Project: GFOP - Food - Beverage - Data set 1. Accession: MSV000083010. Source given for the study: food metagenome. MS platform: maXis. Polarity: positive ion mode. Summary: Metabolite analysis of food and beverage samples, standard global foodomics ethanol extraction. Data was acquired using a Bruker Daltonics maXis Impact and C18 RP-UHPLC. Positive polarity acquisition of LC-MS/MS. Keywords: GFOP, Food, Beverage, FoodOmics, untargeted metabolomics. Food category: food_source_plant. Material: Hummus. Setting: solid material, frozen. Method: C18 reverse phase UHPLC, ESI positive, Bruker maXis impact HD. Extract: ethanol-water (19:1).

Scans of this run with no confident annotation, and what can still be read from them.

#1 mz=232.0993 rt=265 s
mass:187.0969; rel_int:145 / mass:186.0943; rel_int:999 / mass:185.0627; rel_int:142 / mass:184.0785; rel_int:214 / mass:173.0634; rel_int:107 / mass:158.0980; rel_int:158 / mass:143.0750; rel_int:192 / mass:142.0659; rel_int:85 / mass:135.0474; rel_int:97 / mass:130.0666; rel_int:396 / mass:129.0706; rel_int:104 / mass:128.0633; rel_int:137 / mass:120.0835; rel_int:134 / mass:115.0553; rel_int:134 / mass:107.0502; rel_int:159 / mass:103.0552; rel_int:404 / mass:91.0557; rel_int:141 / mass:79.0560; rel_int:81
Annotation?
Neutral losses: CH2O2 to 186.0943, C2H2O3 to 158.0980, C5H7NO3 to 103.0552. Fragments: 130.0666 C9H8N+, 103.0552 C8H7+. Ion C13H14NO3+, likely [M+H]+ of C13H13NO3; structure open.

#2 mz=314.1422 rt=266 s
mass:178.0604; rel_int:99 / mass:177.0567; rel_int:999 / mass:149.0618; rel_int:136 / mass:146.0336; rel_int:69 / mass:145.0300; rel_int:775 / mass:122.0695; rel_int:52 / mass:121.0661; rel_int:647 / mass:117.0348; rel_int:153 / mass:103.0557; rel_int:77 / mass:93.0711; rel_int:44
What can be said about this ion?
Tentative composition C18H20NO4+. This scan alone may not settle the call. Estimated probability 0.86.

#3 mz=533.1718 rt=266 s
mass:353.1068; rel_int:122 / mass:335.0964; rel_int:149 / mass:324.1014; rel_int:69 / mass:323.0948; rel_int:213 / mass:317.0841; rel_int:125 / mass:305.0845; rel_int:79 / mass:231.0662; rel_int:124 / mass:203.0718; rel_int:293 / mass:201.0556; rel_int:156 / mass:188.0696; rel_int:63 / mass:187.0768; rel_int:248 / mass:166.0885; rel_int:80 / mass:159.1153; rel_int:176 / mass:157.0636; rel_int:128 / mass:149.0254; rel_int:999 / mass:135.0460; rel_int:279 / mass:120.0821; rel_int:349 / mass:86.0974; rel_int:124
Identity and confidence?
Neutral losses: C6H12O6 to 353.1068. Fragments with one fitting formula: 120.0821 C8H10N+, 86.0974 C5H12N+.

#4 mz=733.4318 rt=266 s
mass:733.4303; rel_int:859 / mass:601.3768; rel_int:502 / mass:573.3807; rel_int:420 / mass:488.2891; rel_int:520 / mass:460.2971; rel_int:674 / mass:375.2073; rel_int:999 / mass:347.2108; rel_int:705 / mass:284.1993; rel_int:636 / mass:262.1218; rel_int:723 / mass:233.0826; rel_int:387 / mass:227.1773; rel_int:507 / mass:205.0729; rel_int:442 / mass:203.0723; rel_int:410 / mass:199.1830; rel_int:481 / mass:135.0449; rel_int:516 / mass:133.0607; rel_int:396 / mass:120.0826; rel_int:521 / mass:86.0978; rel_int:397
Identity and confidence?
Fragments with one fitting formula: 86.0978 C5H12N+.

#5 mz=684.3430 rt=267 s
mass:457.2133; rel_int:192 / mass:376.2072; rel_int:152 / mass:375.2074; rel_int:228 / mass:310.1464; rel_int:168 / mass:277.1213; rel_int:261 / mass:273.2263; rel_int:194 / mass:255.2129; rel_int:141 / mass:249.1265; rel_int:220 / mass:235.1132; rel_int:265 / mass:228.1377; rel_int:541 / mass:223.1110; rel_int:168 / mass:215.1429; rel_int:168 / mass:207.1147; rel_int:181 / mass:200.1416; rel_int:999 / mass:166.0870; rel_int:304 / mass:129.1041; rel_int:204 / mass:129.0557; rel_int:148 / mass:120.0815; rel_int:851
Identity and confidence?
Fragments with one fitting formula: 120.0815 C8H10N+.

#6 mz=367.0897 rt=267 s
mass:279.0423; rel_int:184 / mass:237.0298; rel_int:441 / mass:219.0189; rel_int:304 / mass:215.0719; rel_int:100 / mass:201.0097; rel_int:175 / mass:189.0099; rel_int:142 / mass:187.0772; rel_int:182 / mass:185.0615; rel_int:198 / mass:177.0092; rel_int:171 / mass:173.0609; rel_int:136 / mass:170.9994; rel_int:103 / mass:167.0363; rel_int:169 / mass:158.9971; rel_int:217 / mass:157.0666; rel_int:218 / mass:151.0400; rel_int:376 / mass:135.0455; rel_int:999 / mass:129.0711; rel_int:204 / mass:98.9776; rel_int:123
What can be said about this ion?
Probably not a sample metabolite as such: calcium adduct ion, CaC7H23N2O12+. Estimated probability 0.55.

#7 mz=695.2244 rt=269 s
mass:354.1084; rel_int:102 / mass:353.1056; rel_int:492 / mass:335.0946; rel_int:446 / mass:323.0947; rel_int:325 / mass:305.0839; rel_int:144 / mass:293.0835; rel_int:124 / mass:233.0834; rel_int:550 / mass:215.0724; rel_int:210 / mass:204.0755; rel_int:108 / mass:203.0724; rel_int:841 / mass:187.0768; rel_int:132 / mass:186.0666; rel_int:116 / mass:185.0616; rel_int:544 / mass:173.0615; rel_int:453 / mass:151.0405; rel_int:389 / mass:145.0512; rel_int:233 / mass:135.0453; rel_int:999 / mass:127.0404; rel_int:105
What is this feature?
Peaks explained: 233.0834 C13H13O4+, 203.0724 C12H11O3+, 135.0453 C8H7O2+. [M+H]+ of C32H38O17; a weak lead is OCC1OC(OC2C(O)C(CO)OC(Oc3cc4c(cc3C3OCC5C(c6ccc7c(c6)OCO7)OCC35)OCO4)C2O)C(O)C(O)C1O or something close to it. Class: Lignan glycosides. Estimated probability 0.52.
Possible structures for C32H38O17 [M+H]+ (probability): Neocuscutoside C, OCC1OC(OCC2OC(Oc3cc4c(cc3C3OCC5C(c6ccc7c(c6)OCO7)OCC35)OCO4)C(O)C(O)C2O)C(O)C(O)C1O: 20%; Sesaminol glucosyl-(1->2)-glucoside, OCC1OC(OC2C(Oc3cc4c(cc3C3OCC5C(c6ccc7c(c6)OCO7)OCC35)OCO4)OC(CO)C(O)C2O)C(O)C(O)C1O: 16%; OCC1OC(OC2C(CO)OC(Oc3cc4c(cc3C3OCC5C(c6ccc7c(c6)OCO7)OCC35)OCO4)C(O)C2O)C(O)C(O)C1O: 7%; OCC1OC(OC2C(O)C(CO)OC(Oc3cc4c(cc3C3OCC5C(c6ccc7c(c6)OCO7)OCC35)OCO4)C2O)C(O)C(O)C1O: 4%; not listed: 53%

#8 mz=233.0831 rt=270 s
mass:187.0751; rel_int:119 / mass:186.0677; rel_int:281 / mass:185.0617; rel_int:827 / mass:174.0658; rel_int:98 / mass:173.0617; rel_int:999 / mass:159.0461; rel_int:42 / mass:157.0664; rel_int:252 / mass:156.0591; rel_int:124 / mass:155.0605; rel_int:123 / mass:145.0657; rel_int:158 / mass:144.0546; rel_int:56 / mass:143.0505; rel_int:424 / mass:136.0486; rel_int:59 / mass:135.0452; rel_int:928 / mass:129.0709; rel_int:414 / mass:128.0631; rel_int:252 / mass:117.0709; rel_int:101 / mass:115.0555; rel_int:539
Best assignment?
Neutral losses: C2H4O2 to 173.0617. Fragment formulas: 185.0617 C12H9O2+, 173.0617 C11H9O2+, 143.0505 C10H7O+, 135.0452 C8H7O2+, 129.0709 C10H9+, 115.0555 C9H7+. Ion C13H13O4+, likely [M+H]+ of C13H12O4; structure open. Class: Benzodioxoles. Estimated probability 0.76.
Possible structures (probability): Samin, OC1OCC2C(c3ccc4c(c3)OCO4)OCC12 as [M+H-H2O]+: 8%; O=C1CC(C=Cc2ccc3c(c2)OCO3)CO1 as [M+H]+ (in silico): 4%; 5-(1,3-benzodioxol-5-yl)-3-methylpenta-2,4-dienoic acid, CC(C=Cc1ccc2c(c1)OCO2)=CC(=O)O as [M+H]+: 4%; not listed: 84%

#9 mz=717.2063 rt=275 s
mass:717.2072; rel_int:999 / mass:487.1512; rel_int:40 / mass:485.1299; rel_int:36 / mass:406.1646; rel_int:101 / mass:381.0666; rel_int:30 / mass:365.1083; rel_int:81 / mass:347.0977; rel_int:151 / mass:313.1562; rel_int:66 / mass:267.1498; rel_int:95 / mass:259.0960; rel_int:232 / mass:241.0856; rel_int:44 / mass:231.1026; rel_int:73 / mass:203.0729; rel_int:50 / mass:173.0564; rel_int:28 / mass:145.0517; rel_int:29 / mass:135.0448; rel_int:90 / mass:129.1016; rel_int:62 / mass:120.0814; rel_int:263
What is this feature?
Fragments with one fitting formula: 120.0814 C8H10N+.

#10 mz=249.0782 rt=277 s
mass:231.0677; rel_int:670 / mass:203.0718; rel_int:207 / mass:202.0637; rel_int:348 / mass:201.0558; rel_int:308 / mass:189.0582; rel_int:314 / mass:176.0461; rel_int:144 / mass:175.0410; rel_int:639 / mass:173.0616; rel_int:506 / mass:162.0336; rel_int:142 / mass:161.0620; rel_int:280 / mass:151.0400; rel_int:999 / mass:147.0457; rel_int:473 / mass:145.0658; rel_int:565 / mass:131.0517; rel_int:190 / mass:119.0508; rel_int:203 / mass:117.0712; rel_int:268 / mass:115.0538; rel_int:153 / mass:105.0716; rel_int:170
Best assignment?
Neutral losses: H2O to 231.0677, CH2O2 to 203.0718, C2H4O2 to 189.0582. Fragments with one fitting formula: 117.0712 C9H9+. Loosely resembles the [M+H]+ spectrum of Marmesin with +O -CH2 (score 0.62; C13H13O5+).

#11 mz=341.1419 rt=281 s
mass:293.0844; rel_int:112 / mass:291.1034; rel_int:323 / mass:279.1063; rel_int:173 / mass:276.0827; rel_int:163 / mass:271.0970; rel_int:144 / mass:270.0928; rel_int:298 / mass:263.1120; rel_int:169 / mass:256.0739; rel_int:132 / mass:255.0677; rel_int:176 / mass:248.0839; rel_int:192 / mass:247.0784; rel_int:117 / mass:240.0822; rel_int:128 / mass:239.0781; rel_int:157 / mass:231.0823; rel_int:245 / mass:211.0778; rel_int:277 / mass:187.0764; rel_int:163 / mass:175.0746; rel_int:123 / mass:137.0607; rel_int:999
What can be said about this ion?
[M+H-H2O]+ of C20H22O6; probably pinoresinol, COc1cc(C2OCC3C(c4ccc(O)c(OC)c4)OCC23)ccc1O or a near isomer. Estimated probability 0.80.
Possible structures for C20H22O6 [M+H-H2O]+ (probability): pinoresinol, COc1cc(C2OCC3C(c4ccc(O)c(OC)c4)OCC23)ccc1O: 38%; COc1ccc(C2OCC3C(c4ccc(OC)c(O)c4)OCC23)cc1O: 7%; COc1cc(C2c3cc(O)c(OC)cc3CC3C(O)OCC23)ccc1O: 4%; not listed: 51%

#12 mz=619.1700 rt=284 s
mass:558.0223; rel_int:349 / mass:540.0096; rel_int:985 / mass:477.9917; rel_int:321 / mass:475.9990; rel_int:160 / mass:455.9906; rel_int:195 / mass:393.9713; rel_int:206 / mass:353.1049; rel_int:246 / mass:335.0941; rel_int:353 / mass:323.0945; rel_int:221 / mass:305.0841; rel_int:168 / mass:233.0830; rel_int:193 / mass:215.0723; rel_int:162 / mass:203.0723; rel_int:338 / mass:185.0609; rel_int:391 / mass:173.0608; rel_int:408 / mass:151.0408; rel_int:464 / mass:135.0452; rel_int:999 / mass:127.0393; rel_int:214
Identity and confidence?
Not annotated.

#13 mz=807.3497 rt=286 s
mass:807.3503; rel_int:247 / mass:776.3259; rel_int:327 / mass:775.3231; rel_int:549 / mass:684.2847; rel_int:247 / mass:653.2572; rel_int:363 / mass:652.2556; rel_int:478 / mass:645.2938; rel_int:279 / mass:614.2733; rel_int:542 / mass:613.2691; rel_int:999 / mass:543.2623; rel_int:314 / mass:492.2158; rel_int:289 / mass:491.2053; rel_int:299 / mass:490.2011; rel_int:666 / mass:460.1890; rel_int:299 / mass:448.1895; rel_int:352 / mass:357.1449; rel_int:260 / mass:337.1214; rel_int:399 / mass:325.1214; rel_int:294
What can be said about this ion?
Neutral losses: CH4O to 775.3231, C6H10O5 to 645.2938. Fragment formulas: 775.3231 C40H47N4O12+, 684.2847 C39H42NO10+, 653.2572 C35H41O12+, 357.1449 C19H21N2O5+. [M+H]+ of C41H50N4O13; a weak lead is C=CC1=C(C)C(Cc2[nH]c(C3c4[nH]c(Cc5[nH]c(C=O)c(C)c5CCOC5OC(CO)C(O)C(O)C5O)c(C)c4C(=O)C3C(=O)OC)c(CCC(=O)O)c2C)NC1=O or something close to it. Class: Tetrapyrroles and derivatives. Estimated probability 0.59.
Possible structures for C41H50N4O13 [M+H]+ (probability): C=CC1=C(C)C(Cc2[nH]c(C3c4[nH]c(Cc5[nH]c(C=O)c(C)c5CCOC5OC(CO)C(O)C(O)C5O)c(C)c4C(=O)C3C(=O)OC)c(CCC(=O)O)c2C)NC1=O: 59%; not listed: 41%

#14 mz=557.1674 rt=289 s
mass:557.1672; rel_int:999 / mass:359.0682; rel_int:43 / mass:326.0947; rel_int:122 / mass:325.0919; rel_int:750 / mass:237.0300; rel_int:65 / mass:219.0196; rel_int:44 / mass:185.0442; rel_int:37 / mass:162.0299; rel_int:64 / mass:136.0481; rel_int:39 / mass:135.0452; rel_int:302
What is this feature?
[M+Na]+ of C26H30O12; a weak lead is COc1cc(OC2OCC3C(c4ccc5c(c4)OCO5)OCC23)ccc1OC1OC(CO)C(O)C(O)C1O or something close to it. Estimated probability 0.67.
Possible structures for C26H30O12 [M+Na]+ (probability): COc1cc(OC2OCC3C(c4ccc5c(c4)OCO5)OCC23)ccc1OC1OC(CO)C(O)C(O)C1O: 67%; not listed: 33%

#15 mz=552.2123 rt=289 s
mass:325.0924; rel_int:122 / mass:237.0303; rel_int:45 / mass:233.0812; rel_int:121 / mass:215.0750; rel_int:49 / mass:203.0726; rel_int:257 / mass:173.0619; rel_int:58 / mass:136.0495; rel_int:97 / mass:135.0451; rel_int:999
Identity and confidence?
[M+NH4]+ of C26H30O12; a weak lead is COc1cc(OC2OCC3C(c4ccc5c(c4)OCO5)OCC23)ccc1OC1OC(CO)C(O)C(O)C1O or something close to it. Estimated probability 0.54.
Possible structures for C26H30O12 [M+NH4]+ (probability): COc1cc(OC2OCC3C(c4ccc5c(c4)OCO5)OCC23)ccc1OC1OC(CO)C(O)C(O)C1O: 54%; not listed: 46%

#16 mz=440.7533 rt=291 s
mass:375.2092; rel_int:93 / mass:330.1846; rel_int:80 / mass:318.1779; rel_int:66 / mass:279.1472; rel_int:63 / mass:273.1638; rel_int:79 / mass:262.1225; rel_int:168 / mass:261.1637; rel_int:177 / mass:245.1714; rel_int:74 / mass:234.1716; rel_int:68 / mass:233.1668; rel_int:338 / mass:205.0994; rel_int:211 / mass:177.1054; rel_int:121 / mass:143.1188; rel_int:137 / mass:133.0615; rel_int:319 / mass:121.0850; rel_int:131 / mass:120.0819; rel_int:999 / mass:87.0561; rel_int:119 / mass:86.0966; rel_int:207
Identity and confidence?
Fragments with one fitting formula: 120.0819 C8H10N+, 87.0561 C3H7N2O+, 86.0966 C5H12N+.

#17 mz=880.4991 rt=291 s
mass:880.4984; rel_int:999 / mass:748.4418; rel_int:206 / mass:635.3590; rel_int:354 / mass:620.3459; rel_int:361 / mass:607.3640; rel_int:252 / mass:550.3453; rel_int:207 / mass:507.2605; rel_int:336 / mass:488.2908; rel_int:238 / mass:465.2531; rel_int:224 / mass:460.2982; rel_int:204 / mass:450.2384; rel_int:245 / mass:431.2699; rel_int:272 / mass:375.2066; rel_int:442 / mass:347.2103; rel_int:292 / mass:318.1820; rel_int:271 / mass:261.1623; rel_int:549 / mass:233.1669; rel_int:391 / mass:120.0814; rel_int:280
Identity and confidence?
Fragment formulas: 318.1820 C17H24N3O3+, 233.1669 C14H21N2O+, 120.0814 C8H10N+. Tentative composition C49H66N7O8+. Estimated probability 0.54.
Possible structures for C49H65N7O8 [M+H]+ (probability): CCC(C)C(NC(=O)C(Cc1ccccc1)NC(=O)C(CC(C)C)NC(=O)C(Cc1ccccc1)NC(C)=O)C(=O)NC(C(=O)NC(Cc1c[nH]c2ccccc12)C(=O)O)C(C)CC: 23%; not listed: 77%

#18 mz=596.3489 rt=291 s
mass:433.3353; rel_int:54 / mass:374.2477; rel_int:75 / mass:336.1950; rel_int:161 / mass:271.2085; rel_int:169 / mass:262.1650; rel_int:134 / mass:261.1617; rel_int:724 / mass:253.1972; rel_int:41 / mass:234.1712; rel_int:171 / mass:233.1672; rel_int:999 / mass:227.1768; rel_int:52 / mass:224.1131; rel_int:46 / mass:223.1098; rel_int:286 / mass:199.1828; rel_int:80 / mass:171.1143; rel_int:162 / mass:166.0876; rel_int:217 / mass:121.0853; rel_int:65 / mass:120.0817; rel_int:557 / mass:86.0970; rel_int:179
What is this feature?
Fragments with one fitting formula: 120.0817 C8H10N+, 86.0970 C5H12N+.

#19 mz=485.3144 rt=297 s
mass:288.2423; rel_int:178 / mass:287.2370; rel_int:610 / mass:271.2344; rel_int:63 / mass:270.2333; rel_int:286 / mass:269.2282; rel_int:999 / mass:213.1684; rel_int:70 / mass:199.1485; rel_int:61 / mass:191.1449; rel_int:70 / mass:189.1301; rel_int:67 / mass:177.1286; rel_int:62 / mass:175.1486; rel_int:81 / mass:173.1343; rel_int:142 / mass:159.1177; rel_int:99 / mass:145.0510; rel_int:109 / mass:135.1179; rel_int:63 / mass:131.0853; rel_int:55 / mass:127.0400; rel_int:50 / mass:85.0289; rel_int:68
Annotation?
Main product ions: 287.2370 C20H31O+, 173.1343 C13H17+, 159.1177 C12H15+, 145.0510 C6H9O4+. Ion C26H45O8+, likely [M+H]+ of C26H44O8; structure open.

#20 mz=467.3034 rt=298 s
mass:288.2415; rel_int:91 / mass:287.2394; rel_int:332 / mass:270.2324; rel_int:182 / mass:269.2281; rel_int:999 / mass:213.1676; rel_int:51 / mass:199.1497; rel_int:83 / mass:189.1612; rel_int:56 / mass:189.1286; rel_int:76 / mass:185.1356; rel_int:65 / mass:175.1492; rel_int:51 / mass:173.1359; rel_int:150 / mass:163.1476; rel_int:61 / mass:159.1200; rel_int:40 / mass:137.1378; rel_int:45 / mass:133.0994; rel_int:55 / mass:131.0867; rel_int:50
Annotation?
Neutral losses: C6H12O6 to 287.2394. Fragments: 287.2394 C20H31O+, 269.2281 C20H29+, 199.1497 C15H19+. Tentative composition C26H43O7+. Estimated probability 0.67.

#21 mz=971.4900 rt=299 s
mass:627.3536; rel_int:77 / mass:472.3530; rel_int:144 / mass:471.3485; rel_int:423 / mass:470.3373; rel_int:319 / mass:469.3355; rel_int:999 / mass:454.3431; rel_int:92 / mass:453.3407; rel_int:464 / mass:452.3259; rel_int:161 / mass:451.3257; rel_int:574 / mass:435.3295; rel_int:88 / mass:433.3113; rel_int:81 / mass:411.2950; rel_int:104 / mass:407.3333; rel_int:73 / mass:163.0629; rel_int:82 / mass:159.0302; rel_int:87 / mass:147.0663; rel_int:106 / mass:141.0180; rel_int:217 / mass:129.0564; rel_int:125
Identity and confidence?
Fragment formulas: 471.3485 C30H47O4+, 147.0663 C6H11O4+, 141.0180 C6H5O4+, 129.0564 C6H9O3+. [M+H]+ of C48H74O20; a weak lead is CC1OC(OC2C(OC3C(OC4CCC5(C)C(CCC6(C)C5CC=C5C7CC(C)(C(=O)O)CC(=O)C7(C)CCC56C)C4(C)CO)OC(C(=O)O)C(O)C3O)OC(CO)C(O)C2O)C(O)C(O)C1O or something close to it. Estimated probability 0.51.

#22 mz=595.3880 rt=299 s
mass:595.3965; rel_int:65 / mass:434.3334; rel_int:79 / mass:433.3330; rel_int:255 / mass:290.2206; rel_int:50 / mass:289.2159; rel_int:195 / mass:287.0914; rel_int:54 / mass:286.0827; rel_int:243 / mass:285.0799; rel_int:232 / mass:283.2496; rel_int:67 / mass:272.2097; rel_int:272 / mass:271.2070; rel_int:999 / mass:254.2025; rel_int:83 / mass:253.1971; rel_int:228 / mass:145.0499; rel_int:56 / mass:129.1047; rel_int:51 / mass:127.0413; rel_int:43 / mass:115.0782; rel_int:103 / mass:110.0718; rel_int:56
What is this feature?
Neutral losses: C6H10O5 to 433.3330. Fragment formulas: 433.3330 C27H45O4+, 289.2159 C19H29O2+, 287.0914 C16H15O5+, 271.2070 C19H27O+, 253.1971 C19H25+, 145.0499 C6H9O4+. Ion C33H55O9+, likely [M+H]+ of C33H54O9; structure open. Class: Steroids and steroid derivatives. Estimated probability 0.86.

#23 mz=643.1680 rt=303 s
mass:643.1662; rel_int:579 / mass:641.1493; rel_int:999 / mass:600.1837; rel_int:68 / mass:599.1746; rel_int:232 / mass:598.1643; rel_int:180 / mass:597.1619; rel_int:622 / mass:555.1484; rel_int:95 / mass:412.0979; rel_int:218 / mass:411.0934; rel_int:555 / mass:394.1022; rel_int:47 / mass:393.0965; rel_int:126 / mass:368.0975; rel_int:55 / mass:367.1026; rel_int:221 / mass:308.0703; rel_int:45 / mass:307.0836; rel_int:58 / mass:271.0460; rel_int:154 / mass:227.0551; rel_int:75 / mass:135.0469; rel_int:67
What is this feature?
Neutral losses: CO2 to 599.1746, CH2O2 to 597.1619. Candidate ion formulas, none certain: C31H31O15+, score 0.66. Top candidate: [M+H]+ of C31H30O15. Assuming C31H31O15+: fragments: 599.1746 C30H31O13+, 597.1619 C30H29O13+, 411.0934 C18H19O11+.

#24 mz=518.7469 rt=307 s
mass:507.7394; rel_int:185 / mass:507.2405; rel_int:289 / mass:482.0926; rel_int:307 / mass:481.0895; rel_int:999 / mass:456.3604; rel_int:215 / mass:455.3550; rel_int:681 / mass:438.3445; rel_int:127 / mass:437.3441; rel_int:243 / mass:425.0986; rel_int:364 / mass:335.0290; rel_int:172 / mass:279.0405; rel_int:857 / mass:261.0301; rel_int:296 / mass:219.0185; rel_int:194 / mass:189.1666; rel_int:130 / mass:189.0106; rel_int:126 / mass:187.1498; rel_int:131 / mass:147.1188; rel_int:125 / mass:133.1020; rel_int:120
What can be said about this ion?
Fragments with one fitting formula: 133.1020 C10H13+.

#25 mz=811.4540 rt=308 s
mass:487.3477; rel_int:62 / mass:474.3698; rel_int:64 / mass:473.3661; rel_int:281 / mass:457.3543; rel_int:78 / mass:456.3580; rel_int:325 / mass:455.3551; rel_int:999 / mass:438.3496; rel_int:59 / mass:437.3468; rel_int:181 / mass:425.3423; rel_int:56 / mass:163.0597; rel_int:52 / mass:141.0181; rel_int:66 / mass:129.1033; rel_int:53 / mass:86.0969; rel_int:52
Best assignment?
Fragments: 473.3661 C30H49O4+, 455.3551 C30H47O3+. Ion C42H67O15+, likely [M+H]+ of C42H66O15; structure open. Estimated probability 0.88.
